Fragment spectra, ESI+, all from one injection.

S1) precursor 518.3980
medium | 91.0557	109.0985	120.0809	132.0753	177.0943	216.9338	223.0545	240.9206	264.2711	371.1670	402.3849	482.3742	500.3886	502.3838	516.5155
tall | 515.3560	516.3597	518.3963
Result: Neutral losses: H2O to 500.3886, 2 H2O to 482.3742. Fragments with one fitting formula: 120.0809 C8H10N+. Commonly read as 120.0809 (phenylalanine immonium), though other structures fit. No confident formula. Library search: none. RT 11.4 min.

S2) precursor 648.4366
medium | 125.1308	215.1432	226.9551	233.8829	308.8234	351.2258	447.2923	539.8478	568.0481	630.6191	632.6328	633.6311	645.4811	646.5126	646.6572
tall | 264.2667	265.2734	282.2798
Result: Ion formula probably C33H62NO11+. The call may need more than this one scan. RT 12.2 min.

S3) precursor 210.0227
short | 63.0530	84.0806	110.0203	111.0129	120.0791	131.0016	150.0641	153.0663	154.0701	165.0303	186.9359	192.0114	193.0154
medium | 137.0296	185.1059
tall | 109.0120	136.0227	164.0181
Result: Likely formula C9H7NO3S ([M+H]+, ion C9H8NO3S+). RT 3.2 min.
Fragment ions: 109.0120 C6H5S+ | 136.0227 C7H6NS+ | 192.0114 C9H6NO2S+

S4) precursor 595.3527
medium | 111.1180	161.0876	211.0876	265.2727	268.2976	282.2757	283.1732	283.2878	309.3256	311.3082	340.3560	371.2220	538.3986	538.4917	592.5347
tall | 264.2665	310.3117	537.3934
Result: Fragments with one fitting formula: 111.1180 C8H15+. No confident formula. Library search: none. RT 12.7 min.

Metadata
Organism listed for the study: Homo sapiens
Acquired on: maXis
Study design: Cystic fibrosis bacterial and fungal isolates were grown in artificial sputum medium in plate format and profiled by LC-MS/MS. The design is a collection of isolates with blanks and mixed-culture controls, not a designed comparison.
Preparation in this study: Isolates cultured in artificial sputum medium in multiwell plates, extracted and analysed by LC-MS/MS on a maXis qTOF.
Material: culture
Medium: artificial sputum medium
Data set: CF Strains ASM Media
